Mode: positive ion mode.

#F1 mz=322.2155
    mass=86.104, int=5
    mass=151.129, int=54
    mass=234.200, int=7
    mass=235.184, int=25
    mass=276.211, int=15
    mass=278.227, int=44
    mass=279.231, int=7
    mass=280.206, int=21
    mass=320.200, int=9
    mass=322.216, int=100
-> Precursor loses C2H2O to 280.206, CO2 to 278.227, CH2O2 to 276.211. Retention 2.8 min.

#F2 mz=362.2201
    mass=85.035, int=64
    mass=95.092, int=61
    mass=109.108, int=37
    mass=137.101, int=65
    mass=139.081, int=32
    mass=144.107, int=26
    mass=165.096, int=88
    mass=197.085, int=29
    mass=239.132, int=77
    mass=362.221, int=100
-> Ion formula probably C17H32NO7+. Much of the strong signal is not assigned to this ion. Retention 3.0 min.

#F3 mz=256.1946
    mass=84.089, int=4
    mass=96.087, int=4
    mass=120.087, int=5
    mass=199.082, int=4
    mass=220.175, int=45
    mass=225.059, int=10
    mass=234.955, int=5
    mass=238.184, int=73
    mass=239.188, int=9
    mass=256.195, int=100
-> Ion formula probably C14H26NO3+. This scan alone may not settle the call. Retention 3.0 min.

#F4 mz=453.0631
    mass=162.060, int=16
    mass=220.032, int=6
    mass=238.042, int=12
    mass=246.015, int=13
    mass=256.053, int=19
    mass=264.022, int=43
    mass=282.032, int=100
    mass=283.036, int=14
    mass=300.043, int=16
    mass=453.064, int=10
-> Candidate ion formulas, none certain: C18H17N2O10S+ (score 0.15, explains 100%). Retention 2.7 min.

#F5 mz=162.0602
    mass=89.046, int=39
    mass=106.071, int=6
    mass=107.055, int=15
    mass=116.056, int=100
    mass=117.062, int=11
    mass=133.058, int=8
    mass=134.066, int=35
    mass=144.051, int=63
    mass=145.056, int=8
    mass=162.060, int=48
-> Ion formula probably C6H12NO2S+. This scan alone may not settle the call. Retention 2.7 min.

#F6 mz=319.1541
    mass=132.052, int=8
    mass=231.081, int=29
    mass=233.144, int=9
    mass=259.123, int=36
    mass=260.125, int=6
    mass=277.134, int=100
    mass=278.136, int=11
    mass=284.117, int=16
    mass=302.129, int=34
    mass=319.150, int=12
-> Ion formula probably C14H19N6O3+. This scan alone may not settle the call. Much of the strong signal is not assigned to this ion. Retention 2.9 min.

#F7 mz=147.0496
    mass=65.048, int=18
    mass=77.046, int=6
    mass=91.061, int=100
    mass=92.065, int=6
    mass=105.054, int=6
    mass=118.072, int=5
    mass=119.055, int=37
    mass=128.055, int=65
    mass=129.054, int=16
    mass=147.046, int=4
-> Precursor loses CO to 119.055. Retention 3.3 min.

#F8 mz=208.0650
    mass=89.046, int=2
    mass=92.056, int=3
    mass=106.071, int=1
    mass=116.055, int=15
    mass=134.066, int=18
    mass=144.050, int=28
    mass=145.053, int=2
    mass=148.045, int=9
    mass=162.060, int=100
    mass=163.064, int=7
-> C7H14NO4S+; most likely C7H13NO4S as [M+H]+. No structure assigned. Estimated probability 0.83. Retention 2.7 min.
Annotated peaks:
134.066 C5H12NOS+ (loss of C2H2O3)
144.050 C6H10NOS+ (loss of CH2O2 + H2O)
148.045 C5H10NO2S+ (loss of C2H4O2)
162.060 C6H12NO2S+ (loss of CH2O2)

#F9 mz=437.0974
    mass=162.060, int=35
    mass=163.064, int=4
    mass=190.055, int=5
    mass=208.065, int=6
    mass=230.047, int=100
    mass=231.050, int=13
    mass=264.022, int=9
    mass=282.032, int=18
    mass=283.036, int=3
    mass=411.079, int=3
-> Ion formula probably C20H18N2NaO8+. Estimated probability 0.87. Retention 2.7 min.
Annotated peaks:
230.047 C12H8NO4+

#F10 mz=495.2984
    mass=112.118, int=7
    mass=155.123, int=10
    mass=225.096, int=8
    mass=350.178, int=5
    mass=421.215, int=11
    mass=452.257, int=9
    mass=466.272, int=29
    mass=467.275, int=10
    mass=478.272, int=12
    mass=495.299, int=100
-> C28H39N4O4+; most likely C28H38N4O4 as [M+H]+. No structure assigned. Estimated probability 0.77. Retention 3.2 min.
Annotated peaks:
350.178 C22H24NO3+
421.215 C25H29N2O4+ (loss of C3H10N2)
452.257 C26H34N3O4+ (loss of C2H5N)
466.272 C27H36N3O4+ (loss of CH3N)
478.272 C28H36N3O4+ (loss of NH3)
495.299 C28H39N4O4+ precursor
Structure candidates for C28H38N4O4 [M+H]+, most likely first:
O=C1CC2NCCCNCCCCN(CCCN1)C(=O)CCc1ccc(O)c(c1)Oc1ccc2cc1 (in silico) (0.17)
something else (0.83)

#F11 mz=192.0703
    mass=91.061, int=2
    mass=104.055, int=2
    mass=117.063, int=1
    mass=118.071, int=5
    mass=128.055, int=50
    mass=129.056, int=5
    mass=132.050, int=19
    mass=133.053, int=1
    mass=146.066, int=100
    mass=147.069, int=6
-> Tentatively N-acetyl-dl-methionine, CSCCC(NC(C)=O)C(=O)O (C7H13NO3S, [M+H]+). Likely class: Carboxylic acids and derivatives. Estimated probability 0.52. Retention 3.0 min.
Annotated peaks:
132.050 C5H10NOS+ (loss of C2H4O2)
146.066 C6H12NOS+ (loss of CH2O2)
Structure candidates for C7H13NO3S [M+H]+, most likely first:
N-acetyl-dl-methionine, CSCCC(NC(C)=O)C(=O)O (0.52)
CC(=O)CNC(CCS)C(=O)O (0.05)
something else (0.43)

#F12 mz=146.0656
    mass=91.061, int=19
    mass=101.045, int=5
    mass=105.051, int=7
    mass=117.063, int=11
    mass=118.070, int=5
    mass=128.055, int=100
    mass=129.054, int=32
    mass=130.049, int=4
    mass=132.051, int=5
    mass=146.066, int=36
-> Ion formula probably C6H12NOS+. This scan alone may not settle the call. Retention 3.1 min.

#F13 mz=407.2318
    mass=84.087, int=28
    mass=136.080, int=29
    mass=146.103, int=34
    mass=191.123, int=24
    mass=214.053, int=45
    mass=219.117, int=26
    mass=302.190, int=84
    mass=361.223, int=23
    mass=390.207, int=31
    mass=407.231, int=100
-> Precursor loses NH3 to 390.207. Retention 3.1 min.

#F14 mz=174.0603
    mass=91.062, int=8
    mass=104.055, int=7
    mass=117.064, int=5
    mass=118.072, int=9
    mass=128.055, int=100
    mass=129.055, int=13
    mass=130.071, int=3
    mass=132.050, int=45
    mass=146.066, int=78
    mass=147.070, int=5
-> Ion formula probably C7H12NO2S+. Another ion of the same compound would help confirm this. Estimated probability 0.70. Retention 3.1 min.
Annotated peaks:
128.055 C6H10NS+ (loss of CH2O2)
146.066 C6H12NOS+ (loss of CO)

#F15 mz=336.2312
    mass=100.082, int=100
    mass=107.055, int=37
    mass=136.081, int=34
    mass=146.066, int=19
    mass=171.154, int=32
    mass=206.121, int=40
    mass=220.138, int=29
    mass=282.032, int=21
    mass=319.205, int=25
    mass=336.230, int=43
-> Composition C18H30N3O3+; not identified further. This scan alone may not settle the call. Much of the strong signal is not assigned to this ion. Retention 2.8 min.

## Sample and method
Source: Mus musculus
Instrument: impact
Study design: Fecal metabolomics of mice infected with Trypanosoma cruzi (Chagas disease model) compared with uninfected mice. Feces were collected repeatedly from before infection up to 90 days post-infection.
Material: feces
Extract: 50% methanol
Treatment: Trypanosoma cruzi infection (CL+Luc)
Latitude and longitude as deposited: 32.84 N, 117.26 W
Infection phase: post
Method: LC-MS C18 positive ESI, maXis Impact
Health: Chagas disease (infected)
Time: day 10 post-infection
MassIVE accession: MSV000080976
